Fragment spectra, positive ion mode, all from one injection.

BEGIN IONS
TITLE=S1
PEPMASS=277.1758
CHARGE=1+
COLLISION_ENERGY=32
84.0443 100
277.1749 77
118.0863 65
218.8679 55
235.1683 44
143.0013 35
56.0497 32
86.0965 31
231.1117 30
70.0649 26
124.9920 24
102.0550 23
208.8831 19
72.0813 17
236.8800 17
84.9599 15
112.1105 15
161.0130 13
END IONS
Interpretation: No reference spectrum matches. No formula scored well. Fragments with one fitting formula: 118.0863 C5H12NO2+, 102.0550 C4H8NO2+, 86.0965 C5H12N+, 84.0443 C4H6NO+, 72.0813 C4H10N+, 70.0649 C4H8N+, 56.0497 C3H6N+. Often a marker: 86.0965 (leucine or isoleucine immonium), 84.0443 (glutamate or glutamine fragment), 70.0649 (proline immonium); isomers are possible. The spectrum may be mixed. Observed at 4.9 min.

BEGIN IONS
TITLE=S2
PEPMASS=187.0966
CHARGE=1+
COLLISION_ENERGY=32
85.0285 100 C4H5O2+
172.9920 6
72.0810 4
187.0956 3 C9H15O4+ precursor
142.0861 3
57.0702 3
80.9449 2
127.0868 2
159.9852 2
116.9667 1
144.9972 1
154.9827 1
END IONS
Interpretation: Ion formula probably C9H15O4+. The call may need more than this one scan. Observed at 4.9 min.
Possible structures for C9H14O4 [M+H]+ (probability): (5-oxooxolan-3-yl) 3-methylbutanoate, CC(C)CC(=O)OC1COC(=O)C1 0.11; (5-oxooxolan-3-yl) 2-methylbutanoate, CCC(C)C(=O)OC1COC(=O)C1 0.03; none of these 0.86

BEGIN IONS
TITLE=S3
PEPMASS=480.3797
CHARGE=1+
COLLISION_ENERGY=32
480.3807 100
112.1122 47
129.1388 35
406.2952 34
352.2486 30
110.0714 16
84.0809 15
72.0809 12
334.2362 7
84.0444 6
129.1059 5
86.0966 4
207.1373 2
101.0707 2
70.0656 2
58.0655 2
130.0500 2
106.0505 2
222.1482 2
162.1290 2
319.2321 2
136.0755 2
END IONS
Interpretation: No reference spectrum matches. Ranked ion formulas (unconfirmed): C27H50N3O4+, score 0.65. The first would be C27H49N3O4 as [M+H]+. If C27H50N3O4+: peaks explained: 406.2952 C24H40NO4+, 352.2486 C20H34NO4+, 222.1482 C13H20NO2+, 207.1373 C13H19O2+, 130.0500 C5H8NO3+, 129.1388 C7H17N2+, 112.1122 C7H14N+, 110.0714 C5H8N3+, 106.0505 C3H8NO3+, 101.0707 C4H9N2O+, 86.0966 C5H12N+, 84.0809 C5H10N+, 84.0444 C4H6NO+, 72.0809 C4H10N+, 70.0656 C4H8N+, 58.0655 C3H8N+. Observed at 4.9 min.

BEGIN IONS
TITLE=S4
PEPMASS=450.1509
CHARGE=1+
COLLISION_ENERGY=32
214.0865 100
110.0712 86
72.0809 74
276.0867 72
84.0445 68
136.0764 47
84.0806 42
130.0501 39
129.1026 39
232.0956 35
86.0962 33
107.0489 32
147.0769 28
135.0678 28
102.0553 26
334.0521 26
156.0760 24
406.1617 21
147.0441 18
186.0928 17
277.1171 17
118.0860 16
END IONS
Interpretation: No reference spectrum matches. No formula scored well. Neutral losses: CO2 to 406.1617. Fragments with one fitting formula: 147.0769 C5H11N2O3+, 136.0764 C8H10NO+, 130.0501 C5H8NO3+, 129.1026 C6H13N2O+, 118.0860 C5H12NO2+, 110.0712 C5H8N3+, 107.0489 C7H7O+, 102.0553 C4H8NO2+, 86.0962 C5H12N+, 84.0806 C5H10N+, 84.0445 C4H6NO+, 72.0809 C4H10N+. Often a marker: 136.0764 (tyrosine immonium), 110.0712 (histidine immonium), 86.0962 (leucine or isoleucine immonium); isomers are possible. Observed at 4.9 min.

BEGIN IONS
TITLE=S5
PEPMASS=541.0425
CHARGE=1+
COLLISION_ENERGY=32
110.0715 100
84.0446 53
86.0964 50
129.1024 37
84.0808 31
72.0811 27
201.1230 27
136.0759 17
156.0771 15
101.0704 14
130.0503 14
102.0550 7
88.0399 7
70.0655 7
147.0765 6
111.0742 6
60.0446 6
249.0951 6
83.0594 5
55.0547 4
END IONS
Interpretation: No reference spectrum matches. No formula scored well. Fragments with one fitting formula: 156.0771 C6H10N3O2+, 147.0765 C5H11N2O3+, 136.0759 C8H10NO+, 130.0503 C5H8NO3+, 129.1024 C6H13N2O+, 110.0715 C5H8N3+, 102.0550 C4H8NO2+, 88.0399 C3H6NO2+, 86.0964 C5H12N+, 84.0808 C5H10N+, 84.0446 C4H6NO+, 72.0811 C4H10N+, 70.0655 C4H8N+, 60.0446 C2H6NO+. Often a marker: 136.0759 (tyrosine immonium), 110.0715 (histidine immonium), 86.0964 (leucine or isoleucine immonium); isomers are possible. The spectrum may be mixed. Observed at 4.9 min.

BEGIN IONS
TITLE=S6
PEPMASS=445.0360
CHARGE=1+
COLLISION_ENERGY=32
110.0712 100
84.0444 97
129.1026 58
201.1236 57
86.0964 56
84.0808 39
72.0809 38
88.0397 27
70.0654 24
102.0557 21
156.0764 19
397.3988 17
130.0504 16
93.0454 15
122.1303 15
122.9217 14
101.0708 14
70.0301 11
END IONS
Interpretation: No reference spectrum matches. No formula scored well. Fragments with one fitting formula: 156.0764 C6H10N3O2+, 130.0504 C5H8NO3+, 129.1026 C6H13N2O+, 110.0712 C5H8N3+, 101.0708 C4H9N2O+, 93.0454 C5H5N2+, 88.0397 C3H6NO2+, 86.0964 C5H12N+, 84.0808 C5H10N+, 84.0444 C4H6NO+, 72.0809 C4H10N+, 70.0654 C4H8N+. Often a marker: 110.0712 (histidine immonium), 86.0964 (leucine or isoleucine immonium), 84.0808 (lysine or pipecolate immonium); isomers are possible. The spectrum may be mixed. Observed at 4.9 min.

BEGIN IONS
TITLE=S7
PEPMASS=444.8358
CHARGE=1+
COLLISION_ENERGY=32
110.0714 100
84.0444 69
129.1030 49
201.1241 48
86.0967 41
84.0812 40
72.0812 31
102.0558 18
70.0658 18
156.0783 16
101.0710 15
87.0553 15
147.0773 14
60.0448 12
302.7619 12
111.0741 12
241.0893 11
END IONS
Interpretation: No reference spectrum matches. No formula scored well. Fragments with one fitting formula: 110.0714 C5H8N3+, 101.0710 C4H9N2O+, 87.0553 C3H7N2O+, 86.0967 C5H12N+, 84.0812 C5H10N+, 84.0444 C4H6NO+, 72.0812 C4H10N+, 70.0658 C4H8N+, 60.0448 C2H6NO+. Often a marker: 110.0714 (histidine immonium), 86.0967 (leucine or isoleucine immonium), 84.0812 (lysine or pipecolate immonium); isomers are possible. The spectrum may be mixed. Observed at 5.0 min.

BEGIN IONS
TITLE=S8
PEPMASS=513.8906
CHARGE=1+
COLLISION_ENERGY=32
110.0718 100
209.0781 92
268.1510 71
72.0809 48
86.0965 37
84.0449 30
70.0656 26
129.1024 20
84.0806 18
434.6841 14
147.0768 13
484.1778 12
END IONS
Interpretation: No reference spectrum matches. No formula scored well. Fragments with one fitting formula: 147.0768 C5H11N2O3+, 129.1024 C6H13N2O+, 110.0718 C5H8N3+, 86.0965 C5H12N+, 84.0806 C5H10N+, 84.0449 C4H6NO+, 72.0809 C4H10N+, 70.0656 C4H8N+. Often a marker: 110.0718 (histidine immonium), 86.0965 (leucine or isoleucine immonium), 84.0806 (lysine or pipecolate immonium); isomers are possible. The spectrum may be mixed. Observed at 5.0 min.

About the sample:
Organism: Homo sapiens
Instrument: Thermo Q Exactive HF-X Orbitrap
This injection: clinical group: low semen quality; birth outcome: Live birth; material: seminal plasma; chromatography: Reversed phase; Acquity UPLC HSS T3 C18 (100 x 2.1mm, 1.8um); seminal quality: LSQ
Project: Sperm Environmental Epigenetics and Development Study (SEEDS)
